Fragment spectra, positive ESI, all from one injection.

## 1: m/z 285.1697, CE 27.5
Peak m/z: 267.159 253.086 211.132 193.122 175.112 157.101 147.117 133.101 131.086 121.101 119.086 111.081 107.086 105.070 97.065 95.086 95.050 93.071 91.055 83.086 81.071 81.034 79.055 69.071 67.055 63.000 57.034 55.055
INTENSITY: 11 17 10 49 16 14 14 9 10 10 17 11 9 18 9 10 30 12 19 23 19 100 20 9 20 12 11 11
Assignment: Losses from the precursor: H2O to 267.159. Ion C15H25O5+, likely [M+H]+ of C15H24O5; structure open. Likely class: Fatty Acyls. (p = 0.71).
Chance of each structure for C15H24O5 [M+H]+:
  0.11 O=C(CCCCCCCc1ccco1)OCC(O)CO (in silico)
  0.10 CCC=CCC1C(=O)CCC1CC(=O)OCC(O)CO
  0.79 other

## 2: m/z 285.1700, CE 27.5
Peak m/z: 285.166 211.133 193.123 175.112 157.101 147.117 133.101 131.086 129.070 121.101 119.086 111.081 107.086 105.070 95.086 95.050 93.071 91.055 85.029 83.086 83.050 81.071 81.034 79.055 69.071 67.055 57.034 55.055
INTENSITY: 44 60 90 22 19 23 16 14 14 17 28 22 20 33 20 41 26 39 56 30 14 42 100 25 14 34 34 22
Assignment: Peaks explained: 211.133 C12H19O3+, 193.123 C12H17O2+, 95.050 C6H7O+, 85.029 C4H5O2+, 81.071 C6H9+, 81.034 C5H5O+. Ion C15H25O5+, likely [M+H]+ of C15H24O5; structure open. Likely class: Fatty Acyls. (p = 0.73).
Chance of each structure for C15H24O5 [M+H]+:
  0.11 O=C(CCCCCCCc1ccco1)OCC(O)CO (in silico)
  0.10 CCC=CCC1C(=O)CCC1CC(=O)OCC(O)CO
  0.79 other

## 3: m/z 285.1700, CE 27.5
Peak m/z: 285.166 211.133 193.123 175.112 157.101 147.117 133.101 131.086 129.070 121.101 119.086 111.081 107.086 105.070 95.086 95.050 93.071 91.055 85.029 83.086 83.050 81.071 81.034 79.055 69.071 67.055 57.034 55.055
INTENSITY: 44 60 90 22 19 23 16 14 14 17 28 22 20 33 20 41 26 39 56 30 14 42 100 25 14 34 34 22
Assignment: Ion C15H25O5+, likely [M+H]+ of C15H24O5; structure open. Likely class: Fatty Acyls. (p = 0.73).
Chance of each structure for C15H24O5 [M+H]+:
  0.11 O=C(CCCCCCCc1ccco1)OCC(O)CO (in silico)
  0.10 CCC=CCC1C(=O)CCC1CC(=O)OCC(O)CO
  0.79 other

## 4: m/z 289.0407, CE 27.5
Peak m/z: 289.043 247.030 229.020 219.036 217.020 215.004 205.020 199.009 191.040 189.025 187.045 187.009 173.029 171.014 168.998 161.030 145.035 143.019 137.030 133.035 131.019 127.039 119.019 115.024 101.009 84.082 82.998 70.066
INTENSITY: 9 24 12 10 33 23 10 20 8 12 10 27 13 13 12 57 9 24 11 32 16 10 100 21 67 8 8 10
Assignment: Losses from the precursor: C2H2O to 247.030, C2H4O2 to 229.020. No formula scored well. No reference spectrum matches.

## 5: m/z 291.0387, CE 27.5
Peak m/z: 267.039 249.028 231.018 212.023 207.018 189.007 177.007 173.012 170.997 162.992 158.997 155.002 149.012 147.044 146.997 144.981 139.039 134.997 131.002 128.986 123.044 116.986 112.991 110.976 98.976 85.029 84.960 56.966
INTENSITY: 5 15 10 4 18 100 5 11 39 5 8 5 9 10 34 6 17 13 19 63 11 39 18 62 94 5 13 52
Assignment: Reads as calcium adduct ion (CaC9H15O8+). (p = 0.79).

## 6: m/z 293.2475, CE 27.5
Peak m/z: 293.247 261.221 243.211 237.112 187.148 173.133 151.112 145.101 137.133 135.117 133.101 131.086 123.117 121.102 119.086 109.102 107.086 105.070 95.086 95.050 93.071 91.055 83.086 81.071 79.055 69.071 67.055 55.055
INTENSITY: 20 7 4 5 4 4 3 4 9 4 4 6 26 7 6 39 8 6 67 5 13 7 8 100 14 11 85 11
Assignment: Fragments: 123.117 C9H15+, 109.102 C8H13+, 95.086 C7H11+, 81.071 C6H9+, 79.055 C6H7+, 67.055 C5H7+. Tentatively the lipid FA 18:3 methyl ester (C19H32O2, [M+H]+). (p = 0.59).

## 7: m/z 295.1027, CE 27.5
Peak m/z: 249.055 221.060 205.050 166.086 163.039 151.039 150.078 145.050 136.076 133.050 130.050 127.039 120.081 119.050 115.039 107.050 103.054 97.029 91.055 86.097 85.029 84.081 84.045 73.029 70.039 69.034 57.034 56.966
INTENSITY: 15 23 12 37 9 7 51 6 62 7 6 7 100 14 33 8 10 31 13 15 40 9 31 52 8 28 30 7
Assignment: Losses from the precursor: C6H12O6 to 115.039. Small ions: 150.078 C6H8N5+, 136.076 C8H10NO+, 115.039 C5H7O3+, 97.029 C5H5O2+, 91.055 C7H7+. Possible markers: 136.076 (tyrosine immonium). No formula scored well. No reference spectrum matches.

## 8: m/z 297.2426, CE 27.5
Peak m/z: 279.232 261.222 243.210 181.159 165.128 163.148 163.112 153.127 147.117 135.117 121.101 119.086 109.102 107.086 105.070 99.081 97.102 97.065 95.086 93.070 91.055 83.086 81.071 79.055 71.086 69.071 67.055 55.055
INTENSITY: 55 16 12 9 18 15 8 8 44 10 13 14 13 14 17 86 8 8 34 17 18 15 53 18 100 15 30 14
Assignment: Losses from the precursor: H2O to 279.232, 2 H2O to 261.222, 3 H2O to 243.210. Fragment formulas: 99.081 C6H11O+, 71.086 C5H11+. Tentatively the lipid FA 18:2;O (C18H32O3, [M+H]+). (p = 0.59).

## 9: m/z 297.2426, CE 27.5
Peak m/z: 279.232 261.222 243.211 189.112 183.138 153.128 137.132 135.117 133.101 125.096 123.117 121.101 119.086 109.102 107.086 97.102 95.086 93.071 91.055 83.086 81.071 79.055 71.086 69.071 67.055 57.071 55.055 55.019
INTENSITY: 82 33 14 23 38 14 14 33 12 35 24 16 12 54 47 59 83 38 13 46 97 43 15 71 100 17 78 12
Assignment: Losses from the precursor: H2O to 279.232, 2 H2O to 261.222, 3 H2O to 243.211. Likely the lipid FA 18:2;O (C18H32O3, [M+H]+). (p = 0.88).

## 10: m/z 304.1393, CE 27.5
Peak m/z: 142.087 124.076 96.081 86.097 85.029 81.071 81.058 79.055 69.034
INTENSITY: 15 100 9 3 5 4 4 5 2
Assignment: Losses from the precursor: C6H10O5 to 142.087, C6H12O6 to 124.076. Main product ions: 142.087 C7H12NO2+, 124.076 C7H10NO+, 96.081 C6H10N+. Ion C13H22NO7+, likely [M+H]+ of C13H21NO7; structure open. (p = 0.77).

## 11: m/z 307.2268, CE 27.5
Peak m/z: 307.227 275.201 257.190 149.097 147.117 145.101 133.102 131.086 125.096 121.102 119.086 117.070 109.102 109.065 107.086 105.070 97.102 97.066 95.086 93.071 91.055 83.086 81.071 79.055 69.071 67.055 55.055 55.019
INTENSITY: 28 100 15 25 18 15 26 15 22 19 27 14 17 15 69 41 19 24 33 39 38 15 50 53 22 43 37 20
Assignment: Losses from the precursor: CH4O to 275.201. Fragments: 275.201 C18H27O2+, 107.086 C8H11+, 79.055 C6H7+. Tentatively the lipid FA 18:4;O methyl ester (C19H30O3, [M+H]+). (p = 0.50).

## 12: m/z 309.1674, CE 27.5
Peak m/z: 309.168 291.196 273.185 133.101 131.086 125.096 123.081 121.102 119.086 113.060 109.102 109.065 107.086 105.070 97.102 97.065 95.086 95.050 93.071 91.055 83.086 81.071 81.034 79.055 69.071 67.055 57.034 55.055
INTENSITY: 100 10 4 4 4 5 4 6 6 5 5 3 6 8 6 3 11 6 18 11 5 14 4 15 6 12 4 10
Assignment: Tentative composition C15H26NaO5+. (p = 0.59).

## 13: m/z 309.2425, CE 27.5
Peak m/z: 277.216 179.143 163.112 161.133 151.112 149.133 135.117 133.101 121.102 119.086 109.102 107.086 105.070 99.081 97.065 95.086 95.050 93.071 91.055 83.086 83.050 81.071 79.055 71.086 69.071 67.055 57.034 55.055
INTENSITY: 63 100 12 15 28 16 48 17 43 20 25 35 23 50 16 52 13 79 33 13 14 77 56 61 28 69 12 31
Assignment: Losses from the precursor: CH4O to 277.216. Tentatively the lipid FA 18:3;O methyl ester (C19H32O3, [M+H]+). (p = 0.64).

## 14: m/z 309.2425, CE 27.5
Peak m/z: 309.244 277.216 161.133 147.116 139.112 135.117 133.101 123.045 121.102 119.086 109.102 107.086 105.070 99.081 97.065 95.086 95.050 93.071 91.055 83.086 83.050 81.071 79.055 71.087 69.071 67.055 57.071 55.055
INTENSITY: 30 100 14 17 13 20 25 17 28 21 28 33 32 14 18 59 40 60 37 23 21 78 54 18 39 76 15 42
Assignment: Losses from the precursor: CH4O to 277.216. Tentatively the lipid FA 18:3;O methyl ester (C19H32O3, [M+H]+). (p = 0.63).

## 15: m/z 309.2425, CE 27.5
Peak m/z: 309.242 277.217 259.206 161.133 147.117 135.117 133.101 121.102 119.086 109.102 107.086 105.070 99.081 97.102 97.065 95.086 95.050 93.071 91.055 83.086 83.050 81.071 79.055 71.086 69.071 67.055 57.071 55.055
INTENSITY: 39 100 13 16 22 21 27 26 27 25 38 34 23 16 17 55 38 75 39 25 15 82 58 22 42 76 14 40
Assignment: Losses from the precursor: CH4O to 277.217. Tentatively the lipid FA 18:3;O methyl ester (C19H32O3, [M+H]+). (p = 0.64).

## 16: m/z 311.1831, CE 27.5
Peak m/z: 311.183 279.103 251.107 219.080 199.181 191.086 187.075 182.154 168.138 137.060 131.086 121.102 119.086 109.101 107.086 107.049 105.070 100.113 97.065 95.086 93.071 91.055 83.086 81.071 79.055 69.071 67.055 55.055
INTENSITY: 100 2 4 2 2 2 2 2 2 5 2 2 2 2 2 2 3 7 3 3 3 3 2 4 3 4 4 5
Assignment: Small ions: 105.070 C8H9+, 100.113 C6H14N+, 97.065 C6H9O+, 93.071 C7H9+, 91.055 C7H7+. Possible markers: 91.055 (benzyl or tropylium). No formula scored well. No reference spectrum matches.

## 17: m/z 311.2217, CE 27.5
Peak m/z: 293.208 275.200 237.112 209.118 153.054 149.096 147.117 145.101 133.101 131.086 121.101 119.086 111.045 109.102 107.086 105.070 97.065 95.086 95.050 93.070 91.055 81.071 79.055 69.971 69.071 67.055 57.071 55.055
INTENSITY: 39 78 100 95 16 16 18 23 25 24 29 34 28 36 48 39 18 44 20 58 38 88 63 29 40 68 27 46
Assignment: Losses from the precursor: 2 H2O to 275.200. The ion is C18H31O4+. (p = 0.99).

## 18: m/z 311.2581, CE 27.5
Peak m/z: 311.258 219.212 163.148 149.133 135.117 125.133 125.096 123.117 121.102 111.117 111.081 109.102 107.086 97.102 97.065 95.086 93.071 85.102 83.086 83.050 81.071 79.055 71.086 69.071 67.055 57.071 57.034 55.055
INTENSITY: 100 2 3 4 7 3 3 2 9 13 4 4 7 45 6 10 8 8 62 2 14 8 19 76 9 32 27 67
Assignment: Peaks explained: 69.071 C5H9+, 55.055 C4H7+. Tentatively the lipid MG 16:1 (C19H36O4, [M+H-H2O]+). (p = 0.52).

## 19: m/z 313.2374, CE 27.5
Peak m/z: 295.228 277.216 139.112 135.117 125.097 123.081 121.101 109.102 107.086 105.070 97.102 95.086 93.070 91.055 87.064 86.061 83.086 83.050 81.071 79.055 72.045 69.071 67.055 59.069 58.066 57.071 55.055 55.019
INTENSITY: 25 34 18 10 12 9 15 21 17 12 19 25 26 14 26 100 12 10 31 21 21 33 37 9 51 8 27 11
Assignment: Losses from the precursor: H2O to 295.228, 2 H2O to 277.216. Ion C18H33O4+, likely [M+H]+ of C18H32O4; structure open. (p = 0.85).

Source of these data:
Source given for the study: Phyllostachys edulis
Instrument: Q Exactive
Dataset: Reference metabolome of Phyllostachys edulis, several tissues, redundant spectra removed
